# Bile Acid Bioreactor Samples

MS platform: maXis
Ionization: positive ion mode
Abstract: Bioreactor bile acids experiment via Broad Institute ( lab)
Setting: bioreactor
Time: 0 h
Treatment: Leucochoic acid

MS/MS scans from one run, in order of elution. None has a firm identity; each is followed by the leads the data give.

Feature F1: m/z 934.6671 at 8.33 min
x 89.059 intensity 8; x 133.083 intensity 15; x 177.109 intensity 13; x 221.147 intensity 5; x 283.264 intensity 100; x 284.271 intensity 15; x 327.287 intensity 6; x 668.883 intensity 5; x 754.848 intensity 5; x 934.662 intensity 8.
Main product ions: 327.287 C20H39O3+, 283.264 C18H35O2+, 89.059 C4H9O2+. Tentatively CCCCCCCCCCCCCCCC(=O)OCCOCCOCCOCCOCCOCCOCCOCCOCCOCCOCCOCCOCCOCCOCCO or a related isomer (C46H92O17, [M+NH4]+). Estimated probability 0.70.
Candidates for C46H92O17 [M+NH4]+, with the chance of each: 70% CCCCCCCCCCCCCCCC(=O)OCCOCCOCCOCCOCCOCCOCCOCCOCCOCCOCCOCCOCCOCCOCCO; 30% not listed

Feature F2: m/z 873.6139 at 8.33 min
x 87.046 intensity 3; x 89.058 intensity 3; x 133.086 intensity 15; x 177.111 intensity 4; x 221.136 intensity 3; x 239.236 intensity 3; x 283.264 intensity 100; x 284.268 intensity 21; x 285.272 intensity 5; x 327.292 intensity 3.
Fragment formulas: 283.264 C18H35O2+, 133.086 C6H13O3+. Tentatively CCCCCCCCCCCCCCCC(=O)OCCOCCOCCOCCOCCOCCOCCOCCOCCOCCOCCOCCOCCOCCO or a related isomer (C44H88O16, [M+H]+). Estimated probability 0.61.
Candidates for C44H88O16 [M+H]+, with the chance of each: 61% CCCCCCCCCCCCCCCC(=O)OCCOCCOCCOCCOCCOCCOCCOCCOCCOCCOCCOCCOCCOCCO; 39% not listed

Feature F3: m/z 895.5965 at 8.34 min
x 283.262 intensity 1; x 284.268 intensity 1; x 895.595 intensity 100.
Tentatively CCCCCCCCCCCCCCCC(=O)OCCOCCOCCOCCOCCOCCOCCOCCOCCOCCOCCOCCOCCOCCO or a related isomer (C44H88O16, [M+Na]+). A better scan would help confirm this. Estimated probability 0.62.
Candidates for C44H88O16 [M+Na]+, with the chance of each: 62% CCCCCCCCCCCCCCCC(=O)OCCOCCOCCOCCOCCOCCOCCOCCOCCOCCOCCOCCOCCOCCO; 38% not listed

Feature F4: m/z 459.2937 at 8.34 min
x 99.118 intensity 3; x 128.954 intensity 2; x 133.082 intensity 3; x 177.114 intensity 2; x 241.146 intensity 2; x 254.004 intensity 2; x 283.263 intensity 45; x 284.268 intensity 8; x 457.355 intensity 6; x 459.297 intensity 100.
Mass differences fit C6H8O6 to 283.263. Small ions: 99.118 C7H15+.

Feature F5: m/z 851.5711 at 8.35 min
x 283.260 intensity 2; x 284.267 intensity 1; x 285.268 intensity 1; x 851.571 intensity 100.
Tentative composition C42H84NaO15+. Estimated probability 0.66.
Candidates for C42H84O15 [M+Na]+, with the chance of each: 48% CCCCCCCCCCCCCCCC(=O)OCCOCCOCCOCCOCCOCCOCCOCCOCCOCCOCCOCCOCCO; 52% not listed

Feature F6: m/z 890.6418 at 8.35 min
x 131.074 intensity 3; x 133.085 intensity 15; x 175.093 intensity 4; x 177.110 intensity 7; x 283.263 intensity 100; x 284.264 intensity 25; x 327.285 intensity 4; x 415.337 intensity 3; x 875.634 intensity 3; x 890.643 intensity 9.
Peaks explained: 283.263 C18H35O2+, 133.085 C6H13O3+. Likely CCCCCCCCCCCCCCCC(=O)OCCOCCOCCOCCOCCOCCOCCOCCOCCOCCOCCOCCOCCOCCO or a close isomer (C44H88O16, [M+NH4]+). Estimated probability 0.71.
Candidates for C44H88O16 [M+NH4]+, with the chance of each: 71% CCCCCCCCCCCCCCCC(=O)OCCOCCOCCOCCOCCOCCOCCOCCOCCOCCOCCOCCOCCOCCO; 29% not listed

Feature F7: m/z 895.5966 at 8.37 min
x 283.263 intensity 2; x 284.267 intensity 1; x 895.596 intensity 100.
Tentatively CCCCCCCCCCCCCCCC(=O)OCCOCCOCCOCCOCCOCCOCCOCCOCCOCCOCCOCCOCCOCCO or a related isomer (C44H88O16, [M+Na]+). A better scan would help confirm this. Estimated probability 0.62.
Candidates for C44H88O16 [M+Na]+, with the chance of each: 62% CCCCCCCCCCCCCCCC(=O)OCCOCCOCCOCCOCCOCCOCCOCCOCCOCCOCCOCCOCCOCCO; 38% not listed

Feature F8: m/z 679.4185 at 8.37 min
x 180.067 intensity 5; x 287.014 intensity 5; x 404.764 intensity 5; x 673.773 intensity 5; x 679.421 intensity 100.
Composition C39H60NaO8+; not identified further. Another ion of the same compound would help confirm this.

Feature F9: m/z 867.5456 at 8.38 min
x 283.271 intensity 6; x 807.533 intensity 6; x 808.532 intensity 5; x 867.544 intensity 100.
Tentative composition C42H84KO15+. Another ion of the same compound would help confirm this.

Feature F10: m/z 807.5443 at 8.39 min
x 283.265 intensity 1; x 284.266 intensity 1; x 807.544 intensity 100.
Composition C40H80NaO14+; not identified further. Another ion of the same compound would help confirm this.

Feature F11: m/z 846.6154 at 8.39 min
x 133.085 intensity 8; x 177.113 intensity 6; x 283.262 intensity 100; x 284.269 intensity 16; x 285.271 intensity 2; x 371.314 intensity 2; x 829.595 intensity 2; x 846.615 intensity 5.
Fragment formulas: 283.262 C18H35O2+, 177.113 C8H17O4+, 133.085 C6H13O3+. Likely CCCCCCCCCCCCCCCC(=O)OCCOCCOCCOCCOCCOCCOCCOCCOCCOCCOCCOCCOCCO or a close isomer (C42H84O15, [M+NH4]+). Estimated probability 0.72.
Candidates for C42H84O15 [M+NH4]+, with the chance of each: 72% CCCCCCCCCCCCCCCC(=O)OCCOCCOCCOCCOCCOCCOCCOCCOCCOCCOCCOCCOCCO; 28% not listed

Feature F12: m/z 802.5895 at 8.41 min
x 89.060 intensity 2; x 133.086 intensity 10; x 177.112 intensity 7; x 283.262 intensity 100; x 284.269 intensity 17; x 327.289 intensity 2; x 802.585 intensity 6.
Fragments: 283.262 C18H35O2+, 177.112 C8H17O4+, 133.086 C6H13O3+. Likely CCCCCCCCCCCCCCCC(=O)OCCOCCOCCOCCOCCOCCOCCOCCOCCOCCOCCOCCO or a close isomer (C40H80O14, [M+NH4]+). Estimated probability 0.72.
Candidates for C40H80O14 [M+NH4]+, with the chance of each: 72% CCCCCCCCCCCCCCCC(=O)OCCOCCOCCOCCOCCOCCOCCOCCOCCOCCOCCOCCO; 28% not listed

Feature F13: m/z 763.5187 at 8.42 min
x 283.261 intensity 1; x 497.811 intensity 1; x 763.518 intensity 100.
Tentatively CCCCCCCCCCCCCCCC(=O)OCCOCCOCCOCCOCCOCCOCCOCCOCCOCCOCCO or a related isomer (C38H76O13, [M+Na]+). A better scan would help confirm this. Estimated probability 0.68.
Candidates for C38H76O13 [M+Na]+, with the chance of each: 68% CCCCCCCCCCCCCCCC(=O)OCCOCCOCCOCCOCCOCCOCCOCCOCCOCCOCCO; 32% not listed

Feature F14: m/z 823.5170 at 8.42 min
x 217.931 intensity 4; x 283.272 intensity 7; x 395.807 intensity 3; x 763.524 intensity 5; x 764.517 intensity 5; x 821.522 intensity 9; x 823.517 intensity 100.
Composition C40H80KO14+; not identified further. Another ion of the same compound would help confirm this.

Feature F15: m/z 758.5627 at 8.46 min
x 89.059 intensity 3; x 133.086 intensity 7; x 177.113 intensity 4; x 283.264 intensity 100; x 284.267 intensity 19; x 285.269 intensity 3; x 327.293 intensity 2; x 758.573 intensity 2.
Peaks explained: 283.264 C18H35O2+, 133.086 C6H13O3+. Likely CCCCCCCCCCCCCCCC(=O)OCCOCCOCCOCCOCCOCCOCCOCCOCCOCCOCCO or a close isomer (C38H76O13, [M+NH4]+). Likely class: Fatty Acyls. Estimated probability 0.72.
Candidates for C38H76O13 [M+NH4]+, with the chance of each: 72% CCCCCCCCCCCCCCCC(=O)OCCOCCOCCOCCOCCOCCOCCOCCOCCOCCOCCO; 28% not listed

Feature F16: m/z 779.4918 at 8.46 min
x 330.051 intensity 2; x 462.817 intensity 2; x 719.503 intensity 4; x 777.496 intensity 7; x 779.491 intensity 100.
Composition C38H76KO13+; not identified further. Another ion of the same compound would help confirm this.

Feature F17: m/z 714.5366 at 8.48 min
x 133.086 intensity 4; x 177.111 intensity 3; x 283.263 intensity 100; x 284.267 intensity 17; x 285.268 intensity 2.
Likely CCCCCCCCCCCCCCCC(=O)OCCOCCOCCOCCOCCOCCOCCOCCOCCOCCO or a close isomer (C36H72O12, [M+NH4]+). Likely class: Fatty Acyls. Estimated probability 0.74.
Candidates for C36H72O12 [M+NH4]+, with the chance of each: 74% CCCCCCCCCCCCCCCC(=O)OCCOCCOCCOCCOCCOCCOCCOCCOCCOCCO; 26% not listed

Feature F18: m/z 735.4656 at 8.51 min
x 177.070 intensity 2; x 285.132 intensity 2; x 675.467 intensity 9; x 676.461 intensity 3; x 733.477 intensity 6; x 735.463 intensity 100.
Composition C36H72KO12+; not identified further. Another ion of the same compound would help confirm this.

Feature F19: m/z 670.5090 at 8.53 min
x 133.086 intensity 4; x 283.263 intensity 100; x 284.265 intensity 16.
Likely CCCCCCCCCCCCCCCC(=O)OCCOCCOCCOCCOCCOCCOCCOCCOCCO or a close isomer (C34H68O11, [M+NH4]+). Estimated probability 0.71.
Candidates for C34H68O11 [M+NH4]+, with the chance of each: 71% CCCCCCCCCCCCCCCC(=O)OCCOCCOCCOCCOCCOCCOCCOCCOCCO; 29% not listed

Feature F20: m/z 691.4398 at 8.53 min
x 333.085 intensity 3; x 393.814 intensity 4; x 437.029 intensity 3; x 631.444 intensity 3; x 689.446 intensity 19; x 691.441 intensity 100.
Composition C34H68KO11+; not identified further. Another ion of the same compound would help confirm this.

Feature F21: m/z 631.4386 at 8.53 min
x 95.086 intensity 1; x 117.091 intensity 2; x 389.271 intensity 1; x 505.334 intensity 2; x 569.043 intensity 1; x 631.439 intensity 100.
Tentatively CCCCCCCCCCCCCCCC(=O)OCCOCCOCCOCCOCCOCCOCCOCCO or a related isomer (C32H64O10, [M+Na]+). Another ion of the same compound would help confirm this. Estimated probability 0.56.

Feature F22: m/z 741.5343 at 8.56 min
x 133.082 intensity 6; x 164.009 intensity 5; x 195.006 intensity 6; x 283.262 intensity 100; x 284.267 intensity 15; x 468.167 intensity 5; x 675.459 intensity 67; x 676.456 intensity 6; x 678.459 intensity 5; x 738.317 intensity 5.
C38H77O13+; most likely C38H76O13 as [M+H]+. No structure assigned. Estimated probability 0.75.
Candidates for C38H76O13 [M+H]+, with the chance of each: 41% CCCCCCCCCCCCCCCC(=O)OCCOCCOCCOCCOCCOCCOCCOCCOCCOCCOCCO; 59% not listed

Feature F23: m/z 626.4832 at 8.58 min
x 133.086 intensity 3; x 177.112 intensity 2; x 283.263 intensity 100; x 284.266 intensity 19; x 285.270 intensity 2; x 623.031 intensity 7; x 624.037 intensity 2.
Tentatively CCCCCCCCCCCCCCCC(=O)OCCOCCOCCOCCOCCOCCOCCOCCO or a related isomer (C32H64O10, [M+NH4]+). Estimated probability 0.70.
Candidates for C32H64O10 [M+NH4]+, with the chance of each: 70% CCCCCCCCCCCCCCCC(=O)OCCOCCOCCOCCOCCOCCOCCOCCO; 30% not listed

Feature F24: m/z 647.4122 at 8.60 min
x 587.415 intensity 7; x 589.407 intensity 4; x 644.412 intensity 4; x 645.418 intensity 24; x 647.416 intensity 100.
Tentative composition C32H64KO10+. Another ion of the same compound would help confirm this.

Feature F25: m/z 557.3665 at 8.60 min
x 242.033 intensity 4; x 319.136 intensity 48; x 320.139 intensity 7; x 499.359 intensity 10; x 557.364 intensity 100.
Likely CCCCCCCCCCCCCCCC(=O)OCCOCCOCCOCCOCCOCC(=O)O or a close isomer (C28H54O9, [M+Na]+). Estimated probability 0.74.
Candidates for C28H54O9 [M+Na]+, with the chance of each: 74% CCCCCCCCCCCCCCCC(=O)OCCOCCOCCOCCOCCOCC(=O)O; 26% not listed

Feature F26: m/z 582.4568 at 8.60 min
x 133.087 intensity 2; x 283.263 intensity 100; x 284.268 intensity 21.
Likely CCCCCCCCCCCCCCCC(=O)OCCOCCOCCOCCOCCOCCOCCO or a close isomer (C30H60O9, [M+NH4]+). Likely class: Fatty Acyls. Estimated probability 0.74.
Candidates for C30H60O9 [M+NH4]+, with the chance of each: 74% CCCCCCCCCCCCCCCC(=O)OCCOCCOCCOCCOCCOCCOCCO; 26% not listed

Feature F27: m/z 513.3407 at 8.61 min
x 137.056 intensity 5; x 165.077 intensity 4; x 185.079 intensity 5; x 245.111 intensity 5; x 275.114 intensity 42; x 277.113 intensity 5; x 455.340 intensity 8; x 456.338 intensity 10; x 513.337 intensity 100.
Likely CCCCCCCCCCCCCCCC(=O)OCCOCCOCCOCCOCC(=O)O or a close isomer (C26H50O8, [M+Na]+). A better scan would help confirm this. Estimated probability 0.72.
Candidates for C26H50O8 [M+Na]+, with the chance of each: 72% CCCCCCCCCCCCCCCC(=O)OCCOCCOCCOCCOCC(=O)O; 28% not listed

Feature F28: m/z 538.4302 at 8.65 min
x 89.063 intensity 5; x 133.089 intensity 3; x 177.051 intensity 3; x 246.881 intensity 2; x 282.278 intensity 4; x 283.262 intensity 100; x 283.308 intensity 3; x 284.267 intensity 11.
Assigned ions: 283.262 C18H35O2+, 282.278 C18H36NO+. Likely CCCCCCCCCCCCCCCC(=O)OCCOCCOCCOCCOCCOCCO or a close isomer (C28H56O8, [M+NH4]+). Estimated probability 0.71.
Candidates for C28H56O8 [M+NH4]+, with the chance of each: 71% CCCCCCCCCCCCCCCC(=O)OCCOCCOCCOCCOCCOCCO; 29% not listed

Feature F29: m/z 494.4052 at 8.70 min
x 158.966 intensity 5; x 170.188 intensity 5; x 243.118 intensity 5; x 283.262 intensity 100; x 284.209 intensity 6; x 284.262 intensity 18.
Composition C26H56NO7+; not identified further. Much of the strong signal is not assigned to this ion.

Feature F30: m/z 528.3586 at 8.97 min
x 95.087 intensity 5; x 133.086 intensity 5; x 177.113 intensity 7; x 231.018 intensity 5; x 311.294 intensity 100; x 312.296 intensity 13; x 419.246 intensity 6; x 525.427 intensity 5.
Fragments: 311.294 C20H39O2+, 177.113 C8H17O4+. Tentative composition C25H54NO8S+. Estimated probability 0.70.
Candidates for C25H50O8S [M+NH4]+, with the chance of each: 15% CCCCCCCCCCCCCCCCCC(=O)OCCOCC(O)COCCS(=O)(=O)O (in silico); 85% not listed
